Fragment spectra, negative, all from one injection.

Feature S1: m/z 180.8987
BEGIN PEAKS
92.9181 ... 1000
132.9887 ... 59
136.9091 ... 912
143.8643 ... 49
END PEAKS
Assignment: Likely inorganic or metal-containing ion. RT = 587 s Collision energy 30.

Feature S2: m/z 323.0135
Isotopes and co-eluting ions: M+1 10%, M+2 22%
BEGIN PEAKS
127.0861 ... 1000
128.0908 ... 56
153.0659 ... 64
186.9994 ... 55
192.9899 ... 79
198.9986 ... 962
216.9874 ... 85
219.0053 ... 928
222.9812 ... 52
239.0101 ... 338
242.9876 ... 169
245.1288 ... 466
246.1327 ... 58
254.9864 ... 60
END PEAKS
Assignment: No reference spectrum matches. Formula: undetermined. RT = 614 s Collision energy 30.

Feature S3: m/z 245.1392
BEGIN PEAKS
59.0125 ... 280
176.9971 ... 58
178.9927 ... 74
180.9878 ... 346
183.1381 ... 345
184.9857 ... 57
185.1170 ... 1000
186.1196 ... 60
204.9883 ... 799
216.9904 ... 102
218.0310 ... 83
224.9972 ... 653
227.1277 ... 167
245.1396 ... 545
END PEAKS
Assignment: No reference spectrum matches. Formula: undetermined. Mass differences fit H2O to 227.1277, C2H4O2 to 185.1170. RT = 665 s Collision energy 30.

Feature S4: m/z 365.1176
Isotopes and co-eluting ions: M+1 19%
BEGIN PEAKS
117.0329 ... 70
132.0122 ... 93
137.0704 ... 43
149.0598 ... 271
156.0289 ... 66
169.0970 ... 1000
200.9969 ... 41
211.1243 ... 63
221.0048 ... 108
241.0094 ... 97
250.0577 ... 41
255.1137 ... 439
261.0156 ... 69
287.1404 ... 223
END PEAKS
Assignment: [M-H]- of C17H22N2O5S; best candidate, uncertain: COC(=O)C(NC(=O)Cc1ccccc1)C1NC(C(=O)O)C(C)(C)S1. Class: Carboxylic acids and derivatives. RT = 682 s Collision energy 30.
Candidates for C17H22N2O5S [M-H]-, with the chance of each: COC(=O)C(NC(=O)Cc1ccccc1)C1NC(C(=O)O)C(C)(C)S1 (53%) | COC(=O)C(=CNC(C(=O)O)C(C)(C)S)NC(=O)Cc1ccccc1 (6%) | other (41%)
Annotated peaks: 169.0970 C8H13N2O2- | 156.0289 C6H6NO4- | 149.0598 C9H9O2- | 137.0704 C7H9N2O- | 132.0122 C4H6NO2S- | 117.0329 C8H5O-

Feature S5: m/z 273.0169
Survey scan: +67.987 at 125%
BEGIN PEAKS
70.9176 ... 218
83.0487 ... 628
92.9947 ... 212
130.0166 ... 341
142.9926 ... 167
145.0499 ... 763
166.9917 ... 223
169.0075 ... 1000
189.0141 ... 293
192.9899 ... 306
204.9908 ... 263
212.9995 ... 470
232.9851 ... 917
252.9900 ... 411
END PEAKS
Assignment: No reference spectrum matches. Formula: undetermined. RT = 671 s Collision energy 30.

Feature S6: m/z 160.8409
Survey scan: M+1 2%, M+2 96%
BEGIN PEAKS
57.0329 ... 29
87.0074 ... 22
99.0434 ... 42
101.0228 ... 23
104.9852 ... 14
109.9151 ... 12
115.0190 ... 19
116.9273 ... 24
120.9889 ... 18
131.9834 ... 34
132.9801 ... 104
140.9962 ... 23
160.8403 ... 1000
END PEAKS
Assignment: Likely inorganic or metal-containing ion. This scan alone may not settle the call. RT = 664 s Collision energy 30.

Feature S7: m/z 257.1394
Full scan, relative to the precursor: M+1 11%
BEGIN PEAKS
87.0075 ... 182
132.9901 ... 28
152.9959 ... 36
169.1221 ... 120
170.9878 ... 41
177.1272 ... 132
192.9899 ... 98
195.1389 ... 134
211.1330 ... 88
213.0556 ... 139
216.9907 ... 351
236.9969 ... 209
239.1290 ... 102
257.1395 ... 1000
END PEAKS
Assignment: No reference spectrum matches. Formula: undetermined. Mass differences fit CH2O2 to 211.1330. RT = 614 s Collision energy 30.

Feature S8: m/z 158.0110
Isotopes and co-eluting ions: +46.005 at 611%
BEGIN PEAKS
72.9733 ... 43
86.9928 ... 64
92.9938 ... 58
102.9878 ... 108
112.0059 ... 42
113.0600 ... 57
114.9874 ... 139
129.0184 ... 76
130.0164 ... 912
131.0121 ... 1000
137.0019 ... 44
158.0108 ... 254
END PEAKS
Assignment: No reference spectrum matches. Formula: undetermined. RT = 673 s Collision energy 30.

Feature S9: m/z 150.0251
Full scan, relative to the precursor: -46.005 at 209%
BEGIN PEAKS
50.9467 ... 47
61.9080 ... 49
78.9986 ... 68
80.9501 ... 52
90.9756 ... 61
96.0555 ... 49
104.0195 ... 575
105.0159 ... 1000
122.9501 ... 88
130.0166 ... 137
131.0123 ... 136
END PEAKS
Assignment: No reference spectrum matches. Formula: undetermined. Mass differences fit HF to 130.0166, CH2O2 to 104.0195. RT = 558 s Collision energy 30.

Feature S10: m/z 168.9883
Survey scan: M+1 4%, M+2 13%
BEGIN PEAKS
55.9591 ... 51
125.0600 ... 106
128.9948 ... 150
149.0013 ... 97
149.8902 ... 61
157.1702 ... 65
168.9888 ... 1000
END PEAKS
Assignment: Likely inorganic or metal-containing ion. This scan alone may not settle the call. RT = 543 s Collision energy 30.

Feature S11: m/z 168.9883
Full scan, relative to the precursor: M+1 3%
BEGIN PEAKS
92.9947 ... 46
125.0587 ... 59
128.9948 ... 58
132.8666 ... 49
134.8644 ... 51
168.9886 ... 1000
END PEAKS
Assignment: Likely inorganic or metal-containing ion. This scan alone may not settle the call. RT = 522 s Collision energy 30.

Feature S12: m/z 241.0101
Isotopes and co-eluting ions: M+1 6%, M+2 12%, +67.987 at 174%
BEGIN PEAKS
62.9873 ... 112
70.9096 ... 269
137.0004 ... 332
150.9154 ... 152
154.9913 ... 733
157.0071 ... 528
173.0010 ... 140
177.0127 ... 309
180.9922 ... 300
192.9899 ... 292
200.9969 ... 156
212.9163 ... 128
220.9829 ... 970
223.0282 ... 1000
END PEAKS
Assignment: Tentative composition C6H4F7O2-. RT = 625 s Collision energy 30.

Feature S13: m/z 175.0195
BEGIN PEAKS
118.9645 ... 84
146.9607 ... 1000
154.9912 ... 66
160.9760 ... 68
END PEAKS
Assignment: Likely inorganic or metal-containing ion. RT = 658 s Collision energy 30.

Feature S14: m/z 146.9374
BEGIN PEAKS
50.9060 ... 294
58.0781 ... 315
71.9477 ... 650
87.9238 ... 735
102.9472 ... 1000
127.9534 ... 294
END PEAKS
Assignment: Likely inorganic or metal-containing ion. RT = 589 s Collision energy 30.

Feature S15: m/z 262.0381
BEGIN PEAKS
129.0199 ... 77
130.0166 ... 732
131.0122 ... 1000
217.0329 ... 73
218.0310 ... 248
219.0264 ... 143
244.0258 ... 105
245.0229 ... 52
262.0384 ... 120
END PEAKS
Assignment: Likely metal adduct ion. RT = 603 s Collision energy 30.

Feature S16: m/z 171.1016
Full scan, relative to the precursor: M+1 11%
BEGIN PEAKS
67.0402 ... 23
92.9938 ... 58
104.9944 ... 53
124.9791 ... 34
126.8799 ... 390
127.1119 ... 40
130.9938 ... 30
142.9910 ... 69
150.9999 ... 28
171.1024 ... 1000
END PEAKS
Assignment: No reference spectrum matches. Formula: undetermined. Mass differences fit CO2 to 127.1119. RT = 605 s Collision energy 30.

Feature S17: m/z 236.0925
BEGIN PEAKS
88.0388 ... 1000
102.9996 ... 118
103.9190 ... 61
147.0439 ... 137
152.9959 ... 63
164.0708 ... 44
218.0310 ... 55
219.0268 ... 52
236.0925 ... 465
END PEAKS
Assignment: Tentative composition C12H14NO4-. This spectrum alone may not be enough to confirm it. RT = 523 s Collision energy 30.
Annotated peaks: 236.0925 C12H14NO4- (precursor) | 164.0708 C9H10NO2- (loss of C3H4O2) | 147.0439 C9H7O2- (loss of C3H7NO2) | 88.0388 C3H6NO2-

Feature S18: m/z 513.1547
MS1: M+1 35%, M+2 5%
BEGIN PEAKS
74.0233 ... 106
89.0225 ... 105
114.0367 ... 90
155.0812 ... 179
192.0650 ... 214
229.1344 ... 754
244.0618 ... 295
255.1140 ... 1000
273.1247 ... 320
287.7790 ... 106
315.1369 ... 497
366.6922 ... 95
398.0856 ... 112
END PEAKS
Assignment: Likely formula C22H30N2O10S ([M-H]-, ion C22H29N2O10S-). RT = 554 s Collision energy 30.

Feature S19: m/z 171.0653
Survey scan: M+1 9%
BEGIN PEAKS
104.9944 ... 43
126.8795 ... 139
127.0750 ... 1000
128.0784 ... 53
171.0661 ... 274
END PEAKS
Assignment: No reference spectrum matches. Formula: undetermined. Mass differences fit CO2 to 127.0750. RT = 518 s Collision energy 30.

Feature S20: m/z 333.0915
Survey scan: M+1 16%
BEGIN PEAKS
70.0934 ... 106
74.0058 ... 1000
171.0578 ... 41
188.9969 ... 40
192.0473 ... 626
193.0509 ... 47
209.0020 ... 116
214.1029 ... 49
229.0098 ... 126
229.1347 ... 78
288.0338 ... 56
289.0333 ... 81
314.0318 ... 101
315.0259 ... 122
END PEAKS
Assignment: Likely Penicillin G, CC1(C)SC2C(NC(=O)Cc3ccccc3)C(=O)N2C1C(=O)O or a close isomer (C16H18N2O4S, [M-H]-). RT = 656 s Collision energy 30.
Candidates for C16H18N2O4S [M-H]-, with the chance of each: Penicillin G, CC1(C)SC2C(NC(=O)Cc3ccccc3)C(=O)N2C1C(=O)O (76%) | CC1(C(=O)O)CSC2C(NC(=O)Cc3ccccc3)C(=O)N2C1 (3%) | other (21%)
Annotated peaks: 192.0473 C10H10NOS- | 188.9969 C5H5N2O4S- | 171.0578 C7H11N2OS- | 74.0058 C2H4NS-

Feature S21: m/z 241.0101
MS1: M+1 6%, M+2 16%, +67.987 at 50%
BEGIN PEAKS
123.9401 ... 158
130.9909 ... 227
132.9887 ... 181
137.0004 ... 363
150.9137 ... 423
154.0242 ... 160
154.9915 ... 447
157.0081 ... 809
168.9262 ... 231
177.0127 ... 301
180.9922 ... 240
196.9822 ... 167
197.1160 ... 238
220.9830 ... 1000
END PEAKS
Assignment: Tentative composition C6H4F7O2-. RT = 520 s Collision energy 30.

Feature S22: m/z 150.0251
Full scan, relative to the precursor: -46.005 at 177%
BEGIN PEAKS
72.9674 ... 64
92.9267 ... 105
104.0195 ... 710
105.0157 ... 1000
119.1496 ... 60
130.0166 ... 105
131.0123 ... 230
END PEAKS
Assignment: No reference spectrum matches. Formula: undetermined. Mass differences fit HF to 130.0166, CH2O2 to 104.0195. RT = 590 s Collision energy 30.

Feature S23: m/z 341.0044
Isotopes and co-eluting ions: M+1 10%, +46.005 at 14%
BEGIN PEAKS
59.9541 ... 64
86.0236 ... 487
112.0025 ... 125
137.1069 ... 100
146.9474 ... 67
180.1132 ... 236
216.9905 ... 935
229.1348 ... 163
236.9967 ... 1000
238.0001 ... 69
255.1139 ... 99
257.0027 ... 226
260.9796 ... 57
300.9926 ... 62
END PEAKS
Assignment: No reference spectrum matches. Formula: undetermined. RT = 609 s Collision energy 30.

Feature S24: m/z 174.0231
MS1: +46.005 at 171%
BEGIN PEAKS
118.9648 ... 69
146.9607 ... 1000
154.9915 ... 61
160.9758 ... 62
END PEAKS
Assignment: Likely inorganic or metal-containing ion. RT = 659 s Collision energy 30.

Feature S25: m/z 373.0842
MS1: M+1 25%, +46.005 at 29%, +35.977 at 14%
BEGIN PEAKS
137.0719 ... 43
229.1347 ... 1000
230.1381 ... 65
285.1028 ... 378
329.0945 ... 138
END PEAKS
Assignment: The ion is C16H18N2NaO5S-. Another ion of the same compound would help confirm this. RT = 574 s Collision energy 30.

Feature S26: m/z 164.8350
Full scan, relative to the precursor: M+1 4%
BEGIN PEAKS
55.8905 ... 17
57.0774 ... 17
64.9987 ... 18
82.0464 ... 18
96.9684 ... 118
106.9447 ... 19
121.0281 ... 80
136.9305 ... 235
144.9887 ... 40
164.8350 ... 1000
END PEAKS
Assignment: Likely inorganic or metal-containing ion. RT = 599 s Collision energy 30.

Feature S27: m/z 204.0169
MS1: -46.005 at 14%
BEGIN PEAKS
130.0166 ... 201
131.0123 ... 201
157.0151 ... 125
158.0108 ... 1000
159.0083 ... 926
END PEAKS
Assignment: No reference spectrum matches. Formula: undetermined. Mass differences fit CH2O2 to 158.0108, C2H2O3 to 130.0166. RT = 662 s Collision energy 30.

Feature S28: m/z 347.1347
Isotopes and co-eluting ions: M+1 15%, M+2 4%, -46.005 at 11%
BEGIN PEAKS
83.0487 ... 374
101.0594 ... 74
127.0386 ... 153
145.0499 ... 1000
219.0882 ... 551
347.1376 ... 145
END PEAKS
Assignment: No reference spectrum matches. Formula: undetermined. RT = 527 s Collision energy 30.

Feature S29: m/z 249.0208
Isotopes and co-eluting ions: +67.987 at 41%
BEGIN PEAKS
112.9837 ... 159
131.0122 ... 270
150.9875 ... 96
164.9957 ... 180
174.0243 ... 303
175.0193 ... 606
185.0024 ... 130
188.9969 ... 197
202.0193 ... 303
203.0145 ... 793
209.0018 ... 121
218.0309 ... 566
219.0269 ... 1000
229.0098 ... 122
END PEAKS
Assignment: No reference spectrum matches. Formula: undetermined. Mass differences fit CH2O2 to 203.0145, C2H4O2 to 188.9969, CH2O2 + H2O to 185.0024, C2H2O3 to 175.0193. RT = 573 s Collision energy 30.

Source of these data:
Species: Homo sapiens
Instrument: Agilent 6545 QTOF
Study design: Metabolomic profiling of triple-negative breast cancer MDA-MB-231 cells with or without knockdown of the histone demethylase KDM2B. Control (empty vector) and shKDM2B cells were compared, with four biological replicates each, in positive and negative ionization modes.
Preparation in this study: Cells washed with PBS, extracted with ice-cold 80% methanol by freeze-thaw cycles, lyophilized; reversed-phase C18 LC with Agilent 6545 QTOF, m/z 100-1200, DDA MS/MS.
Genotype: KDM2B knockdown (shKDM2B)
Material: breast cancer cells
Strain: MDA-MB-231
Extract: 80% methanol
Title: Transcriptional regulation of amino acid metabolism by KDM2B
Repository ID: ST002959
